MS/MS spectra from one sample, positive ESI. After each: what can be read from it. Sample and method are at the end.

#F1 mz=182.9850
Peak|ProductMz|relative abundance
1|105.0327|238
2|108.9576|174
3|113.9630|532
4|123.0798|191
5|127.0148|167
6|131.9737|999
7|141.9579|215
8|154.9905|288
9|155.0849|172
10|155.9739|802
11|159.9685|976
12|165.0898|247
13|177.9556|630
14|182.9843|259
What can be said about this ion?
Reads as inorganic or metal-containing ion. Estimated probability 0.80. RT = 14.9 min

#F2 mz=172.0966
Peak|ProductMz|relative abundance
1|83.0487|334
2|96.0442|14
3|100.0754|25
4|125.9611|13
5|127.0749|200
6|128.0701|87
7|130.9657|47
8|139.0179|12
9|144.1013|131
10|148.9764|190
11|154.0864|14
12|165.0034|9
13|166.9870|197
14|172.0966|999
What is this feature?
Ion formula probably C8H14NO3+. Estimated probability 0.57. RT = 15.0 min.
Candidates for C8H13NO3 [M+H]+, with the chance of each: 1,4-dioxa-8-azaspiro[4.5]decane-8-carbaldehyde, O=CN1CCC2(CC1)OCCO2 30%; other 70%
Peaks: 83.0487 C5H7O+ (loss of C3H7NO2); 96.0442 C5H6NO+ (loss of C3H8O2); 100.0754 C5H10NO+ (loss of C3H4O2); 127.0749 C7H11O2+ (loss of CH3NO); 128.0701 C6H10NO2+ (loss of C2H4O); 144.1013 C7H14NO2+ (loss of CO); 154.0864 C8H12NO2+ (loss of H2O); 172.0966 precursor

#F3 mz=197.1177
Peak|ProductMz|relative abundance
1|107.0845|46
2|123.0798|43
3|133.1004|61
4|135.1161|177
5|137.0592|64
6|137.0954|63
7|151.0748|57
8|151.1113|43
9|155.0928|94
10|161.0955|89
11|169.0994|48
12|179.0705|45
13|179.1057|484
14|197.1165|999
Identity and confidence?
Likely Loliolide, CC1(C)CC(O)CC2(C)OC(=O)C=C12 (C11H16O3, [M+H]+). Class: Benzofurans. Estimated probability 0.71. RT = 15.0 min.
Candidates for C11H16O3 [M+H]+, with the chance of each: Loliolide, CC1(C)CC(O)CC2(C)OC(=O)C=C12 71%; other 29%
Peaks: 107.0845 C8H11+ (loss of C3H6O3); 123.0798 C8H11O+ (loss of C3H6O2); 133.1004 C10H13+ (loss of CH2O2 + H2O); 135.1161 C10H15+ (loss of CH2O3); 137.0592 C8H9O2+ (loss of C3H8O); 137.0954 C9H13O+ (loss of C2H4O2); 151.0748 C9H11O2+ (loss of C2H6O); 151.1113 C10H15O+ (loss of CH2O2); 161.0955 C11H13O+ (loss of 2 H2O); 179.1057 C11H15O2+ (loss of H2O); 197.1165 precursor

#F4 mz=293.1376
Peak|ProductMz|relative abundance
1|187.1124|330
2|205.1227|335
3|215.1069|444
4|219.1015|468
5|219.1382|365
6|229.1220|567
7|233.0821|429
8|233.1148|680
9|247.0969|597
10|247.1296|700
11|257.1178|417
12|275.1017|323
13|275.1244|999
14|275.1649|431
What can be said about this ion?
Precursor loses C2H4O2 to 233.1148, CH2O2 + H2O to 229.1220. Formula: undetermined. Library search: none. RT = 15.0 min

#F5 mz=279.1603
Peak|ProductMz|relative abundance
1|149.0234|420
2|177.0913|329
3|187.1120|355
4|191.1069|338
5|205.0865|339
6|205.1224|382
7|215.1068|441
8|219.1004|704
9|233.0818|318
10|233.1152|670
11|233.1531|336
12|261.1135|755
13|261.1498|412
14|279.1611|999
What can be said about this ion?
Likely calcium adduct ion: CaC13H28O2Na+. Estimated probability 0.58. RT = 15.0 min

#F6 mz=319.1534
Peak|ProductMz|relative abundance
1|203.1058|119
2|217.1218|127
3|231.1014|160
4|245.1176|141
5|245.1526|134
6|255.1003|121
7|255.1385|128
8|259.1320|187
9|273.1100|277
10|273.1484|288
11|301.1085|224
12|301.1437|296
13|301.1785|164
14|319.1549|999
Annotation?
Precursor loses CH2O2 to 273.1484, C2H6O to 273.1100, C2H4O2 to 259.1320, C2H2O3 to 245.1526. Formula: undetermined. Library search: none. RT = 15.1 min

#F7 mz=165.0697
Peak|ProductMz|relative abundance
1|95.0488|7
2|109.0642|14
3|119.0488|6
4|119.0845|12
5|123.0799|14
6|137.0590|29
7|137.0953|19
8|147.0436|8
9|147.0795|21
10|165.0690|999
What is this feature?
Formula: undetermined. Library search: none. RT = 15.4 min

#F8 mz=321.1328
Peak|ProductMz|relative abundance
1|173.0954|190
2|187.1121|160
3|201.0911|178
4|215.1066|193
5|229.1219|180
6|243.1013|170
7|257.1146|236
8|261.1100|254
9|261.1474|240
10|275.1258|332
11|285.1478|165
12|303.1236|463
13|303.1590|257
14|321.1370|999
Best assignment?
Precursor loses CH2O2 to 275.1258, C2H4O2 to 261.1100. Formula: undetermined. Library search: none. RT = 15.6 min

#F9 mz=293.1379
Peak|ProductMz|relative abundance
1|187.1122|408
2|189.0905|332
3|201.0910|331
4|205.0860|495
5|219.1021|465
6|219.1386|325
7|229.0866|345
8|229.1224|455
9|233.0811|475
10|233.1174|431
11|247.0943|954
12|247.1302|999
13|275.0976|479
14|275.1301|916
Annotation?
Precursor loses C2H6O to 247.0943, C2H4O2 to 233.1174, CH2O2 + H2O to 229.1224. Formula: undetermined. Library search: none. RT = 15.6 min

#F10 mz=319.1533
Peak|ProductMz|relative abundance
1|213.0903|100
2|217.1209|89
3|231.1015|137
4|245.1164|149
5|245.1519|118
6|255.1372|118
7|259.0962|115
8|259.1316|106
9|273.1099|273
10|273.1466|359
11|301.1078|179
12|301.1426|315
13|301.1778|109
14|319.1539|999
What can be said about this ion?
Likely formula C18H22O5 ([M+H]+, ion C18H23O5+). Estimated probability 0.79. RT = 15.6 min.
Peaks: 213.0903 C14H13O2+ (loss of C4H10O3); 217.1209 C14H17O2+ (loss of C4H6O3); 245.1164 C15H17O3+ (loss of C3H6O2); 245.1519 C16H21O2+ (loss of C2H2O3); 255.1372 C17H19O2+ (loss of CH2O2 + H2O); 259.0962 C15H15O4+ (loss of C3H8O); 259.1316 C16H19O3+ (loss of C2H4O2); 273.1099 C16H17O4+ (loss of C2H6O); 273.1466 C17H21O3+ (loss of CH2O2); 301.1426 C18H21O4+ (loss of H2O); 319.1539 precursor

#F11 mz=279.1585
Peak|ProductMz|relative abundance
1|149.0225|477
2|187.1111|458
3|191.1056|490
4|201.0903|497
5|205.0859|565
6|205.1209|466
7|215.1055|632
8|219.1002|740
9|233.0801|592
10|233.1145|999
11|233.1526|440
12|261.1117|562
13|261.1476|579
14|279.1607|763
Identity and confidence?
Likely formula C16H22O4 ([M+H]+, ion C16H23O4+). Estimated probability 0.93. RT = 15.7 min.
Peaks: 149.0225 C8H5O3+ (loss of C8H18O); 187.1111 C13H15O+ (loss of C3H8O3); 191.1056 C12H15O2+ (loss of C4H8O2); 201.0903 C13H13O2+ (loss of C3H10O2); 205.0859 C12H13O3+ (loss of C4H10O); 205.1209 C13H17O2+ (loss of C3H6O2); 215.1055 C14H15O2+ (loss of C2H8O2); 219.1002 C13H15O3+ (loss of C3H8O); 233.1526 C15H21O2+ (loss of CH2O2); 261.1476 C16H21O3+ (loss of H2O); 279.1607 precursor

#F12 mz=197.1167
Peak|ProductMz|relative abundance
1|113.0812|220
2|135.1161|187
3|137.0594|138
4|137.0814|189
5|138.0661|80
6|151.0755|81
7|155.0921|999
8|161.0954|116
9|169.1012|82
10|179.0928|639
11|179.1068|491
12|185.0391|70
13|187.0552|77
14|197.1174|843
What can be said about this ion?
The ion is C11H17O3+. A better scan would help confirm this. RT = 16.0 min

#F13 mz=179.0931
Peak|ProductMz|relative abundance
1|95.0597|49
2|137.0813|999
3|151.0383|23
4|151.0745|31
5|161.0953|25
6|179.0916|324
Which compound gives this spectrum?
Ion formula probably C8H11N4O+. Estimated probability 0.82. RT = 16.0 min.
Peaks: 95.0597 C5H7N2+ (loss of C3H4N2O); 137.0813 C6H9N4+ (loss of C2H2O); 179.0916 precursor

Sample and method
Source given for the study: environmental samples
MS platform: LTQ Orbitrap Elite
Run details: setting: coastal pier, diel sampling; method: positive mode DDA LC-MS/MS, LTQ Orbitrap Elite; material: seawater dissolved organic matter; extract: PPL solid-phase extraction
Title: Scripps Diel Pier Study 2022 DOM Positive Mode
Keywords: DOM, Non-targeted LC-MS/MS, marine, diel
MassIVE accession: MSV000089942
